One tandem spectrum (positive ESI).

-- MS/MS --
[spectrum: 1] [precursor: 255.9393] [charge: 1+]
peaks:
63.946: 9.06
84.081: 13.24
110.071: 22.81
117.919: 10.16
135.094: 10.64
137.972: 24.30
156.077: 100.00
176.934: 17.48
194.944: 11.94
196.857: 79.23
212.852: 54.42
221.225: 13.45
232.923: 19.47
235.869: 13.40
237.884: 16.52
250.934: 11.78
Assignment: Reads as inorganic or metal-containing ion. Estimated probability 0.65. RT 0.2 min.

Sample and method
Sample origin: Mus musculus
Acquired on: Q Exactive
Sample: method: C18 reverse phase, positive ESI, Q Exactive; extract: methanol-water (1:1); sex: female; material: adrenal gland
Project: ABX 3D Mouse Plates 17-21
Repository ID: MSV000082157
